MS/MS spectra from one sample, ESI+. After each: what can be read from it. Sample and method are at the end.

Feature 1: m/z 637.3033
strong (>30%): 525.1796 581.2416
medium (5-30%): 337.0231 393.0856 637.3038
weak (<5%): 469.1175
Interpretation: Precursor loses C4H8 to 581.2416. Candidate ion formulas, none certain: C29H49O15+, score 0.56; C28H46N4NaO11+, score 0.12. Top candidate: [M+H]+ of C29H48O15. If C29H49O15+: main product ions: 581.2416 C25H41O15+, 525.1796 C21H33O15+, 469.1175 C17H25O15+, 393.0856 C11H21O15+, 337.0231 C7H13O15+. Eluted at 8.3 min.

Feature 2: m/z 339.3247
strong (>30%): 95.0850 [C7H11+] 97.1007 [C7H13+] 109.1008 [C8H13+] 111.1164 [C8H15+] 123.1165 [C9H15+] 135.1166 [C10H15+] 149.1322 [C11H17+] 177.1633 [C13H21+] 217.0853 283.1325
Interpretation: Ion C22H43O2+, likely [M+H]+ of C22H42O2; structure open. Estimated probability 0.77. Eluted at 8.4 min.

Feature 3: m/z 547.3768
strong (>30%): 291.1581 [C17H23O4+] 355.1897 [C22H27O4+]
medium (5-30%): 235.0960 [C13H15O4+] 257.1168 [C16H17O3+] 273.1115 [C16H17O4+] 283.1324 [C18H19O3+] 289.1426 [C17H21O4+] 337.1791 [C22H25O3+] 339.1944 [C22H27O3+] 423.2523 [C27H35O4+]
Interpretation: Ion formula probably C36H51O4+. This ion alone may not settle the call. Estimated probability 0.83. Eluted at 8.4 min.

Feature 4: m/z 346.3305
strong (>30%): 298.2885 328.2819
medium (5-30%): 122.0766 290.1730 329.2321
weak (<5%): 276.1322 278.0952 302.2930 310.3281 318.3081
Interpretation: Ion formula probably C20H44NO3+. This scan alone may not settle the call. Much of the strong signal is not assigned to this ion. Eluted at 8.4 min.

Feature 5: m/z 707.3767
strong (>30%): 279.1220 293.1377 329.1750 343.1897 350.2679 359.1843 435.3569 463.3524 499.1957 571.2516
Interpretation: Candidate ion formulas, none certain: C33H59N2O12S+, score 0.24. Eluted at 8.5 min.

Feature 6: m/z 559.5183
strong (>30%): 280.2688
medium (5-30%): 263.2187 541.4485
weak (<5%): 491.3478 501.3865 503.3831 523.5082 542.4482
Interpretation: Ion formula probably C36H67N2O2+. Much of the strong signal is not assigned to this ion. Eluted at 8.5 min.

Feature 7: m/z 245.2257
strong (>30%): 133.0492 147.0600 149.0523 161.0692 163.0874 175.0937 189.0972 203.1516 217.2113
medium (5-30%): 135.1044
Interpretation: Ion formula C18H29+; adduct and structure open. This scan alone may not settle the call. Much of the strong signal is not assigned to this ion. Eluted at 8.5 min.

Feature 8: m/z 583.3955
strong (>30%): 307.1535 [C17H23O5+]
medium (5-30%): 101.0593 [C5H9O2+] 135.1165 [C10H15+] 289.1432 [C17H21O4+] 291.1585 [C17H23O4+] 357.2052 [C22H29O4+] 373.1995 [C22H29O5+] 391.2090 [C22H31O6+] 429.2624 [C26H37O5+] 497.3275
Interpretation: Ion formula probably C36H55O6+. This ion alone may not settle the call. Estimated probability 0.57. Eluted at 8.5 min.

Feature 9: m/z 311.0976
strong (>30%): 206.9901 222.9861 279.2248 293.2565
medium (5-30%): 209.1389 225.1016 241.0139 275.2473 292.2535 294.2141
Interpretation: Reads as siloxane background ion. This scan alone may not settle the call. Estimated probability 0.93. Eluted at 8.6 min.

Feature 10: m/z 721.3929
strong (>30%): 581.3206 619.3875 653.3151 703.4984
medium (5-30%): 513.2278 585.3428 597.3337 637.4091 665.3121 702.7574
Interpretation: Ion formula probably C43H53N4O6+. Much of the strong signal is not assigned to this ion. Eluted at 8.6 min.

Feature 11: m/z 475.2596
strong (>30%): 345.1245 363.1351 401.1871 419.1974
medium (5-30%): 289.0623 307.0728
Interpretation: Precursor loses C4H8 to 419.1974. Candidate ion formulas, none certain: C27H40O5P+, score 0.57. Top candidate: [M+H]+ of C27H39O5P. If C27H40O5P+: peaks explained: 419.1974 C23H32O5P+, 401.1871 C23H30O4P+, 363.1351 C19H24O5P+, 345.1245 C19H22O4P+, 307.0728 C15H16O5P+, 289.0623 C15H14O4P+. Eluted at 8.6 min.

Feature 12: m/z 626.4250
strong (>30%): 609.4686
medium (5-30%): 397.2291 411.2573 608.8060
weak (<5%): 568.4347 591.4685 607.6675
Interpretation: Ion formula C34H60NO9+; adduct and structure open. This scan alone may not settle the call. Much of the strong signal is not assigned to this ion. Eluted at 8.6 min.

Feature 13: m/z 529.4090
strong (>30%): 95.0851 [C7H11+] 335.3301 [C23H43O+] 345.3147 363.3250 [C24H43O2+] 381.3357 [C24H45O3+] 437.3620 [C27H49O4+ (loss of C3H8O3)] 455.3724 [C27H51O5+ (loss of C3H6O2)] 473.3290 529.4102 [precursor]
medium (5-30%): 109.1008 [C8H13+]
Interpretation: Ion formula probably C30H57O7+. Estimated probability 0.56. Eluted at 8.7 min.

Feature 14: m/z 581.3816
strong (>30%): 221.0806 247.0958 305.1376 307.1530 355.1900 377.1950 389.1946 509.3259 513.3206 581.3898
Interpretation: Precursor loses C5H8 to 513.3206. Candidate ion formulas, none certain: C36H53O6+, score 0.82. If C36H53O6+: fragment formulas: 513.3206 C31H45O6+, 509.3259 C32H45O5+, 389.1946 C22H29O6+, 377.1950 C21H29O6+, 355.1900 C22H27O4+, 307.1530 C17H23O5+, 305.1376 C17H21O5+, 247.0958 C14H15O4+, 221.0806 C12H13O4+. Eluted at 8.7 min.

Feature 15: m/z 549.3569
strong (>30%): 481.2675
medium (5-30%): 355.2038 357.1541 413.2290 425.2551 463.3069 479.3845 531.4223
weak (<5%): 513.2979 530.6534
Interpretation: Ion formula probably C36H45N4O+. This scan alone may not settle the call. Much of the strong signal is not assigned to this ion. Eluted at 8.7 min.

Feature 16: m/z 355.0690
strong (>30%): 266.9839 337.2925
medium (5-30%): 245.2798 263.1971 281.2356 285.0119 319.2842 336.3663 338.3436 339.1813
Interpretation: Reads as siloxane background ion. This scan alone may not settle the call. Estimated probability 0.93. Eluted at 8.8 min.

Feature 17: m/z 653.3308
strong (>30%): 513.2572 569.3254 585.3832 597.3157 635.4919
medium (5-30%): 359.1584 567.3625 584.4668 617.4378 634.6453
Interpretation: Ion formula probably C33H50N4NaO6S+. This scan alone may not settle the call. Much of the strong signal is not assigned to this ion. Eluted at 8.8 min.

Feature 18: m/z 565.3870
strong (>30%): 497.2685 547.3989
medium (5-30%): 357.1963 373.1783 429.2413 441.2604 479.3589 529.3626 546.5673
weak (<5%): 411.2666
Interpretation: Ion formula probably C36H53O5+. This scan alone may not settle the call. Much of the strong signal is not assigned to this ion. Eluted at 8.9 min.

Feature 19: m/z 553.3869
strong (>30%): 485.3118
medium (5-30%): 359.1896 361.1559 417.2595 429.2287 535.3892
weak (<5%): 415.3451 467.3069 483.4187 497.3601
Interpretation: Ion formula C35H53O5+; adduct and structure open. This scan alone may not settle the call. Much of the strong signal is not assigned to this ion. Eluted at 9.0 min.

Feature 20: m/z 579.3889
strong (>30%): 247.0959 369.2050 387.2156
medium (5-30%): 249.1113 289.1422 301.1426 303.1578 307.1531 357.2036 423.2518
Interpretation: Candidate ion formulas, none certain: C34H51N4O4+, score 0.09. Eluted at 9.0 min.

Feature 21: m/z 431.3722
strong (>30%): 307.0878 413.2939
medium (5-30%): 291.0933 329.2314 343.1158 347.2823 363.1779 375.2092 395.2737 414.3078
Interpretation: Ion formula probably C25H51O5+. This ion alone may not settle the call. Much of the strong signal is not assigned to this ion. Eluted at 9.0 min.

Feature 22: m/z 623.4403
strong (>30%): 565.3868 [C36H53O5+ (loss of C2H6N2)] 605.4216
medium (5-30%): 479.3223 510.4794 555.3846 567.3444
weak (<5%): 497.4417 547.3843 563.4178 587.5488
Interpretation: Ion formula probably C38H59N2O5+. Estimated probability 0.53. Eluted at 9.0 min.

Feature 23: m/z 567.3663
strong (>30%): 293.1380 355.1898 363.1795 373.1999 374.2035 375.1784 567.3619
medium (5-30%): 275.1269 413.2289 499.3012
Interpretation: Unknown. Eluted at 9.0 min.

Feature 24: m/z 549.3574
strong (>30%): 481.3200 [C33H41N2O+ (loss of C3H4N2)] 531.3556
medium (5-30%): 293.0989 355.1377 393.2452 413.2233 425.2442 [C28H31N3O+•] 479.3463 513.3840 530.4004
Interpretation: Ion formula probably C36H45N4O+. Estimated probability 0.66. Eluted at 9.1 min.
Ranked candidates for C36H44N4O [M+H]+: OC12C=C(c3nccc4c3[nH]c3ccccc34)C3CCN(CCCCC=CCC1)CC31CC3C=CCCCCN3C21 0.39 | OC12CCC=CCCCCN3CCC(C=C1c1nccc4c1[nH]c1ccccc14)C1(CC4C=CCCCCN4C21)C3 0.04 | something else 0.57

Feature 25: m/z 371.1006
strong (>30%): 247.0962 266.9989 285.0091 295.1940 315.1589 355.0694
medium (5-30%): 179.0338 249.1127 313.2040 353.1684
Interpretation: Reads as siloxane background ion. This scan alone may not settle the call. Estimated probability 0.93. Eluted at 9.1 min.

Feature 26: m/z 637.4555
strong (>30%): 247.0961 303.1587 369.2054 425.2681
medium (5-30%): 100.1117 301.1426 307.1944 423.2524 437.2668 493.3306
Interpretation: By mass alone: 100.1117 C6H14N+. Candidate ion formulas, none certain: C39H61N2O5+, score 0.43. Eluted at 9.2 min.

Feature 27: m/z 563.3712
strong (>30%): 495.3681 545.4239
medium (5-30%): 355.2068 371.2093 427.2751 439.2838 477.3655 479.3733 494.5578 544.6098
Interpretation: Ion formula probably C36H51O5+. This ion alone may not settle the call. Much of the strong signal is not assigned to this ion. Eluted at 9.2 min.

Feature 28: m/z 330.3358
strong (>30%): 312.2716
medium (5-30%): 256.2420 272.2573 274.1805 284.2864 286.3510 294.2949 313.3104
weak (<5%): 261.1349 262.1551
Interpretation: Ion formula probably C20H44NO2+. Much of the strong signal is not assigned to this ion. Eluted at 9.3 min.

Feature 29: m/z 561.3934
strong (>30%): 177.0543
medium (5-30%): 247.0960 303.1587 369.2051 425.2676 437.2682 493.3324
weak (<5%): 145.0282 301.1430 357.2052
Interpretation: Candidate ion formulas, none certain: C37H53O4+, score 0.34. Eluted at 9.3 min.

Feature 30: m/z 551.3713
strong (>30%): 295.1937 341.1740 [C21H25O4+] 359.1843 [C21H27O5+]
medium (5-30%): 221.0804 [C12H13O4+] 277.1430 [C16H21O4+] 293.1379 [C16H21O5+] 339.1945 [C22H27O3+] 357.2049 [C22H29O4+] 427.2467 [C26H35O5+] 483.3090 [C30H43O5+ (loss of C5H8)]
Interpretation: Ion formula probably C35H51O5+. Estimated probability 0.50. Eluted at 9.3 min.
Ranked candidates for C35H50O5 [M+H]+: CC(C)=CCCC(C)=CCC12CC3C(C4OC4(C)C)C(CC=C(C)C)(C1=O)C(=O)C(C(=O)C(C)C)(C2=O)C3(C)C 0.28 | something else 0.72

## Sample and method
Source given for the study: soil microbial community
Instrument: LTQ Orbitrap Velos Pro
Preparation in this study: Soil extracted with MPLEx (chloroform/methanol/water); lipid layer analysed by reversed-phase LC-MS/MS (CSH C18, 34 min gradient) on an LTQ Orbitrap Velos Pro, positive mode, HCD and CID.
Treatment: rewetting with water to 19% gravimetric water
Material: arid grassland soil
Time: 180 min after wet-up
Method: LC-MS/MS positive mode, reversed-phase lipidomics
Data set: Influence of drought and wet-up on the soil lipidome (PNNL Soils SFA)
